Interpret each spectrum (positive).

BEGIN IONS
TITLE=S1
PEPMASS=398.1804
215.1064 13 C14H15O2+
227.1069 12
229.1221 17 C15H17O2+
253.1225 13 C17H17O2+
255.1378 13 C17H19O2+
257.1169 19 C16H17O3+
271.0975 13
271.1336 25 C17H19O3+
275.1284 12 C16H19O4+
281.1182 14
289.1078 13 C16H17O5+
289.1441 22 C17H21O4+
299.1285 39 C18H19O4+ (loss of CH9NO4)
303.1237 14
317.1027 28 C17H17O6+ (loss of C2H11NO2)
317.1392 53 C18H21O5+ (loss of CH7NO3)
327.1234 27 C19H19O5+ (loss of H9NO3)
335.1128 28 C17H19O7+ (loss of C2H9NO)
335.1500 40
345.0966 19
345.1341 66 C19H21O6+ (loss of 2 H2O + NH3)
345.1706 14
363.1069 48
363.1453 100
380.1281 12
381.1172 28
381.1559 71
398.1813 27 C19H28NO8+ precursor
END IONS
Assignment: Ion C19H28NO8+, likely [M+NH4]+ of C19H24O8; structure open. RT 4.2 min.

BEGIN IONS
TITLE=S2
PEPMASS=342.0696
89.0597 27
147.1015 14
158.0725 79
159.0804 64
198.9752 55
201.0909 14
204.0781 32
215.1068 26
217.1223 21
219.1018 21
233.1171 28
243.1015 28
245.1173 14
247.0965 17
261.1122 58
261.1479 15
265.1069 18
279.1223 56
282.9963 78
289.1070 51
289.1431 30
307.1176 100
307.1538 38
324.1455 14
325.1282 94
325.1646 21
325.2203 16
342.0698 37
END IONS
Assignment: Reads as calcium adduct ion (CaC9H20NO10+). RT 4.5 min.

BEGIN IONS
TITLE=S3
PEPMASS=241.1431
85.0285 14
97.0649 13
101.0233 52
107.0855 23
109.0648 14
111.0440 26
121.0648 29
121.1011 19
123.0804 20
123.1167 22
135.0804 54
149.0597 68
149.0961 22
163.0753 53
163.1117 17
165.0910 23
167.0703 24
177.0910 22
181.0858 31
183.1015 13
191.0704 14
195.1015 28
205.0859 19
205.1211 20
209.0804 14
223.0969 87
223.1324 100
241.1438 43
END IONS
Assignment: Precursor loses H2O to 223.1324, 2 H2O to 205.1211, C2H6O to 195.1015. Low-mass fragments fit 167.0703 C9H11O3+, 165.0910 C10H13O2+, 163.1117 C11H15O+, 149.0961 C10H13O+, 135.0804 C9H11O+, 123.1167 C9H15+, 121.0648 C8H9O+, 111.0440 C6H7O2+, 109.0648 C7H9O+, 107.0855 C8H11+, 101.0233 C4H5O3+, 97.0649 C6H9O+, 85.0285 C4H5O2+. RT 4.4 min.

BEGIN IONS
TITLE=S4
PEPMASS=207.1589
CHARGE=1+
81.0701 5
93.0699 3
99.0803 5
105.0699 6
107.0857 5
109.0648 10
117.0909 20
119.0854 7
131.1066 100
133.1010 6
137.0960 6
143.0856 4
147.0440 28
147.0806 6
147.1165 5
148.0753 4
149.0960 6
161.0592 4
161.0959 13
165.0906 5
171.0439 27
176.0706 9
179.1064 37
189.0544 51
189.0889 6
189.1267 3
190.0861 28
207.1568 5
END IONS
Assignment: Ion C10H23O4+, likely [M+H]+ of C10H22O4; structure open. RT 4.5 min.

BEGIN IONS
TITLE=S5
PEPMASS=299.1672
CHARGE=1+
81.0700 13 C6H9+
83.0856 4 C6H11+
87.0263 3 C4H7S+
93.0699 11 C7H9+
95.0855 12 C7H11+
105.0699 4 C8H9+
107.0855 10 C8H11+
109.1011 4 C8H13+
119.0160 4 C4H7O2S+
119.0854 4 C9H11+
121.0647 6 C8H9O+
121.1011 6
123.1168 12 C9H15+
131.0161 8 C5H7O2S+
131.0854 6 C10H11+
135.0804 4 C9H11O+
143.0161 12 C6H7O2S+
145.1010 4 C11H13+
149.1324 5 C11H17+
151.0753 4 C9H11O2+
163.0753 7 C10H11O2+
163.1480 4 C12H19+
173.1324 18 C13H17+
187.1478 4 C14H19+
233.1533 4 C15H21O2+ (loss of CH6OS)
263.1280 4
282.1322 4
299.1684 100 C16H27O3S+ precursor
END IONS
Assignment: Best ion formula, uncertain: C16H27O3S+. RT 4.6 min.

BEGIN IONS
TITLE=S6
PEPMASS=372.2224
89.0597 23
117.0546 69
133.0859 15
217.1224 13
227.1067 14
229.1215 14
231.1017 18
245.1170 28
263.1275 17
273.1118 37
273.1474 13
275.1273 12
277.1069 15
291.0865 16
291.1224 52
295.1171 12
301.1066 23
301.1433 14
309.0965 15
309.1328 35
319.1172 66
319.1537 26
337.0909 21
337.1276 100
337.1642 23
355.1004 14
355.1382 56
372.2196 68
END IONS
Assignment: Low-mass fragments fit 133.0859 C6H13O3+, 117.0546 C5H9O3+, 89.0597 C4H9O2+. RT 4.1 min.

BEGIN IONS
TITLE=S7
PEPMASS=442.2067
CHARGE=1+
241.1226 18 C16H17O2+
269.1170 18
283.1324 19 C18H19O3+
287.1275 20
297.1120 17 C18H17O4+
297.1482 22 C19H21O3+
299.1275 18 C18H19O4+
301.1432 23 C18H21O4+
315.1223 31 C18H19O5+
315.1589 26 C19H23O4+
325.1432 26 C20H21O4+
329.1380 21 C19H21O5+
333.1327 27 C18H21O6+
343.1166 39 C19H19O6+ (loss of C2H13NO3)
343.1540 50 C20H23O5+ (loss of CH9NO4)
347.1487 17 C19H23O6+ (loss of C2H9NO3)
361.1272 55 C19H21O7+ (loss of C2H11NO2)
361.1650 48 C20H25O6+ (loss of CH7NO3)
371.1484 42 C21H23O6+ (loss of H9NO3)
379.1379 40 C19H23O8+ (loss of C2H9NO)
379.1760 22 C20H27O7+ (loss of CH5NO2)
389.1209 46
389.1593 75 C21H25O7+ (loss of 2 H2O + NH3)
407.1324 100
407.1710 72 C21H27O8+ (loss of H2O + NH3)
425.1338 49
425.1854 26
442.2076 22 C21H32NO9+ precursor
END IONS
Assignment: Ion C21H32NO9+, likely [M+NH4]+ of C21H28O9; structure open. RT 4.9 min.

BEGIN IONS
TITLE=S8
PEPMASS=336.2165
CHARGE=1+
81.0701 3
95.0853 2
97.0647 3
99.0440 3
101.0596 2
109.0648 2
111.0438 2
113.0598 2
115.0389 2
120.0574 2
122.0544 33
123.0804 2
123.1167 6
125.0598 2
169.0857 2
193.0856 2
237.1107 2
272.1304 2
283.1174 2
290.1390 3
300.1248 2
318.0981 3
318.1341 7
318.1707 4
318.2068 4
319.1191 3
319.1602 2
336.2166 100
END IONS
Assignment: Precursor loses H2O to 318.2068. Low-mass fragments fit 123.1167 C9H15+, 113.0598 C6H9O2+, 111.0438 C6H7O2+, 109.0648 C7H9O+, 99.0440 C5H7O2+, 97.0647 C6H9O+, 95.0853 C7H11+, 81.0701 C6H9+. RT 4.3 min.

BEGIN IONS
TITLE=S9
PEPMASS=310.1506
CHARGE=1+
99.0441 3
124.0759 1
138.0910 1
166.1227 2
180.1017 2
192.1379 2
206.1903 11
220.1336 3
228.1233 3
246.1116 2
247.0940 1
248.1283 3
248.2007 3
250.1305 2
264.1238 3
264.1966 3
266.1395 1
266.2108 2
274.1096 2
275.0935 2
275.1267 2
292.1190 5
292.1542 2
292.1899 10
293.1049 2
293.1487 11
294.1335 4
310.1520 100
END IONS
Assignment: Precursor loses C2H4O2 to 250.1305. Low-mass fragments fit 138.0910 C8H12NO+, 99.0441 C5H7O2+. RT 4.1 min.

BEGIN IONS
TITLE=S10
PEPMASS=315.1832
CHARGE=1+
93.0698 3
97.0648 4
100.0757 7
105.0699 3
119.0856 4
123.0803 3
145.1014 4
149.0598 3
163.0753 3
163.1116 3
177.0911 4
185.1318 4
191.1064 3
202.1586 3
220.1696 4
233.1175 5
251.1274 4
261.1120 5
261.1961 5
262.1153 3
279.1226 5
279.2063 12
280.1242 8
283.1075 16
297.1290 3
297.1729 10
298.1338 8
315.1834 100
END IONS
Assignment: Precursor loses H2O to 297.1729, HCl to 279.2063. Low-mass fragments fit 163.1116 C11H15O+, 145.1014 C11H13+, 119.0856 C9H11+, 105.0699 C8H9+, 100.0757 C5H10NO+, 97.0648 C6H9O+, 93.0698 C7H9+. RT 4.3 min.

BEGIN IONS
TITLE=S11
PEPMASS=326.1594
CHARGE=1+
124.0757 15 C7H10NO+
161.0958 14 C11H13O+
189.0909 13 C12H13O2+
199.1114 13 C14H15O+
203.1069 18 C13H15O2+
217.1220 19 C14H17O2+
220.0960 13 C12H14NO3+
227.1061 16 C15H15O2+ (loss of CH9NO4)
234.1120 14 C13H16NO3+ (loss of C3H8O3)
245.1174 33 C15H17O3+ (loss of CH7NO3)
248.0919 17 C13H14NO4+ (loss of C3H10O2)
262.1086 26
262.1441 18 C15H20NO3+ (loss of CH2O2 + H2O)
263.0910 15 C14H15O5+ (loss of C2H9NO)
263.1271 30 C15H19O4+ (loss of CH5NO2)
266.1017 16 C13H16NO5+ (loss of C3H8O)
273.1123 35 C16H17O4+ (loss of 2 H2O + NH3)
280.1188 21 C14H18NO5+ (loss of C2H6O)
280.1544 42 C15H22NO4+ (loss of CH2O2)
290.1036 23
290.1398 18
291.0868 26
291.1227 80 C16H19O5+ (loss of H2O + NH3)
308.1133 56
308.1499 38 C16H22NO5+ (loss of H2O)
309.0979 24
309.1347 100
326.1615 98 C16H24NO6+ precursor
END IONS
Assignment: The ion is C16H24NO6+. RT 4.2 min.

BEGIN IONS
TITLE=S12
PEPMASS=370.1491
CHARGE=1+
75.0443 13 C3H7O2+
99.0440 18 C5H7O2+
111.0440 30 C6H7O2+
143.0702 41 C7H11O3+
201.0906 15 C13H13O2+
215.1067 17 C14H15O2+
217.1222 13 C14H17O2+
229.0863 13 C14H13O3+
229.1221 16 C15H17O2+
243.1015 22 C15H15O3+
243.1381 18 C16H19O2+
245.1171 19 C15H17O3+
261.1119 21 C15H17O4+
271.0965 22 C16H15O4+ (loss of CH9NO4)
271.1326 28
289.1070 46 C16H17O5+ (loss of CH7NO3)
289.1430 37
299.1278 19
307.1175 43 C16H19O6+ (loss of CH5NO2)
307.1541 13
317.1012 42 C17H17O6+ (loss of 2 H2O + NH3)
317.1381 53
335.1114 100
335.1492 75
352.1406 16
353.1228 70 C17H21O8+ (loss of NH3)
353.1600 40
370.1487 23 C17H24NO8+ precursor
END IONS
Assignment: Ion C17H24NO8+, likely [M+NH4]+ of C17H20O8; structure open. RT 4.1 min.

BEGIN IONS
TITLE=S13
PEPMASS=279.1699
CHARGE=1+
86.0965 100 C5H12N+
97.0647 2
98.0681 1
115.0754 3
116.0786 2
119.0852 1
120.0807 4 C8H10N+
124.0757 1
145.1008 1
149.0233 1
166.0859 8 C9H12NO2+
173.0957 2
187.1117 1
190.1227 1
215.1051 1
216.1024 1
233.1286 2
234.1120 2
237.1242 2
247.1074 1
261.1219 4
261.1536 2
262.1078 2
279.1706 13 C15H23N2O3+ precursor
END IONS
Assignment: [M+H]+ of C15H22N2O3; a weak lead is H-Leu-Phe-OH, CC(C)CC(N)C(=O)NC(Cc1ccccc1)C(=O)O or something close to it. Likely class: Carboxylic acids and derivatives. RT 4.1 min.
Structure candidates for C15H22N2O3 [M+H]+, most likely first: H-Leu-Phe-OH, CC(C)CC(N)C(=O)NC(Cc1ccccc1)C(=O)O 0.27; H-Ile-Phe, CCC(C)C(N)C(=O)NC(Cc1ccccc1)C(=O)O 0.07; something else 0.66

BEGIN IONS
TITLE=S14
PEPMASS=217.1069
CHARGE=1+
79.0543 1
83.0856 2
93.0698 9 C7H9+
97.0648 1
111.0803 9 C7H11O+
115.0389 2
121.0646 8 C8H9O+ (loss of C2H8O4)
125.0596 1
139.0752 70 C8H11O2+ (loss of C2H6O3)
153.0909 4 C9H13O2+ (loss of CH2O2 + H2O)
157.0858 1
167.0701 54 C9H11O3+ (loss of CH6O2)
170.9550 3
185.0805 3
198.9499 100
199.0963 2
END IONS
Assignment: Ion C10H17O5+, likely [M+H]+ of C10H16O5; structure open. RT 4.5 min.

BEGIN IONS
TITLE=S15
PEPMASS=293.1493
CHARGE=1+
101.0598 9 C5H9O2+
110.0602 8 C6H8NO+
122.0602 8 C7H8NO+
124.0757 33 C7H10NO+
126.0912 9 C7H12NO+
138.0911 8 C8H12NO+
152.0705 56 C8H10NO2+
170.0802 15 C8H12NO3+
173.0963 7 C12H13O+
187.1117 9 C13H15O+
188.1060 7 C12H14NO+
202.1229 50 C13H16NO+ (loss of C2H5NO3)
203.1066 11 C13H15O2+ (loss of C2H6N2O2)
204.1381 7 C13H18NO+ (loss of C2H3NO3)
218.1178 12 C13H16NO2+ (loss of C2H5NO2)
220.1332 77 C13H18NO2+ (loss of C2H3NO2)
229.1232 8
230.1175 10 C14H16NO2+ (loss of CH5NO2)
231.1202 12
231.1486 8 C14H19N2O+ (loss of CH2O3)
247.1426 13
248.1278 14 C14H18NO3+ (loss of CH3NO)
258.1119 15 C15H16NO3+ (loss of H2O + NH3)
261.1228 10 C14H17N2O3+ (loss of CH4O)
264.1229 99 C14H18NO4+ (loss of CH3N)
275.1379 48
276.1447 52
293.1490 100 C15H21N2O4+ precursor
END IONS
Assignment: Ion C15H21N2O4+, likely [M+H]+ of C15H20N2O4; structure open. A better scan would help confirm this. RT 4.3 min.

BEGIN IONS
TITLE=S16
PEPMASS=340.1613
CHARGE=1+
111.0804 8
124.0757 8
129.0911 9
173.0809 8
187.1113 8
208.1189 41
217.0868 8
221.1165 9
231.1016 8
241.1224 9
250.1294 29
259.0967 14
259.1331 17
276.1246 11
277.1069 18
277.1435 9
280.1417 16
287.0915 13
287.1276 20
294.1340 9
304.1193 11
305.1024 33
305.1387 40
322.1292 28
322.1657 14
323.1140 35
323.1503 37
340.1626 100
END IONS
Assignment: Precursor loses C5H8O4 to 208.1189. Low-mass fragments fit 173.0809 C8H13O4+, 129.0911 C7H13O2+, 124.0757 C7H10NO+, 111.0804 C7H11O+. RT 4.3 min.

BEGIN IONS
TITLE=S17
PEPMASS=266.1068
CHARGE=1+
134.0461 2
165.0231 1
182.0495 100 C6H8N5S+ (piece *Nc1nc(SC)nc2nc[nH]c12)
194.0493 2
205.0543 1
206.0812 1
206.1172 1
220.0968 2
220.1325 2
231.0696 8 C11H11N4S+ (loss of H2O + NH3)
234.1122 1
248.0961 19 C11H14N5S+ (loss of H2O)
248.1283 5
249.1090 1
266.1070 75 C11H16N5OS+ precursor
END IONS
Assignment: Likely CSc1nc(NCC=C(C)CO)c2[nH]cnc2n1 (C11H15N5OS, [M+H]+). Likely class: Imidazopyrimidines. RT 4.7 min.
Structure candidates for C11H15N5OS [M+H]+, most likely first: CSc1nc(NCC=C(C)CO)c2[nH]cnc2n1 0.80; something else 0.20

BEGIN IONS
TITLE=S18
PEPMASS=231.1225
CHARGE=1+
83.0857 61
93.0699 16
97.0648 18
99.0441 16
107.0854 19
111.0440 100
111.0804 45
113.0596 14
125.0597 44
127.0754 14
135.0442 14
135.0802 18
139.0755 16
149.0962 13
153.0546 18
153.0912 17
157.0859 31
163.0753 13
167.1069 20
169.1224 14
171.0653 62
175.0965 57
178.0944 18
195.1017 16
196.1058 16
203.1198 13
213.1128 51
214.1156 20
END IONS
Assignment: Precursor loses H2O to 213.1128, 2 H2O to 195.1017, CH2O2 + H2O to 167.1069. Low-mass fragments fit 171.0653 C8H11O4+, 169.1224 C10H17O2+, 167.1069 C10H15O2+, 157.0859 C8H13O3+, 153.0912 C9H13O2+, 139.0755 C8H11O2+, 127.0754 C7H11O2+, 125.0597 C7H9O2+, 113.0596 C6H9O2+, 111.0804 C7H11O+, 111.0440 C6H7O2+, 107.0854 C8H11+, 99.0441 C5H7O2+, 97.0648 C6H9O+, 93.0699 C7H9+, 83.0857 C6H11+. RT 4.2 min.

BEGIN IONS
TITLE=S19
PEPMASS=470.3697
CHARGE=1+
96.0807 4 C6H10N+
114.0913 10 C6H12NO+
209.1647 15 C12H21N2O+
226.1912 5 C12H24N3O+
227.1751 2
228.1595 5 C12H22NO3+
322.2487 19 C18H32N3O2+
325.1425 3
329.1375 3
340.2603 3
343.1163 2
343.1534 3
353.1377 4
371.1103 2
371.1483 6
389.1206 3
389.1592 6
399.1432 5
407.1234 2
407.1791 3
417.1144 2
417.1566 8
435.1203 4
435.1718 10
435.3325 43 C24H43N4O3+ (loss of H2O + NH3)
453.1342 2
453.1858 4
453.3432 100 C24H45N4O4+ (loss of NH3)
END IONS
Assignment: Tentatively O=C1CCCCCNC(=O)CCCCCNC(=O)CCCCCNC(=O)CCCCCN1 (C24H44N4O4, [M+NH4]+). RT 4.5 min.
Structure candidates for C24H44N4O4 [M+NH4]+, most likely first: O=C1CCCCCNC(=O)CCCCCNC(=O)CCCCCNC(=O)CCCCCN1 0.59; something else 0.41

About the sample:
Source given for the study: environmental samples
MS platform: Q Exactive
Preparation in this study: Seawater (200 L) filtered, acidified, solid phase extracted (PPL), eluted; analysed by LC-MS/MS in positive mode, data-dependent acquisition, Q Exactive.
Run details: extract: solid phase extraction (PPL); setting: pier surface seawater; material: surface seawater dissolved organic matter
Study: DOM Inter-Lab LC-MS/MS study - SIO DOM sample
Keywords: DOM, LC-MS/MS, Inter-Lab comparison
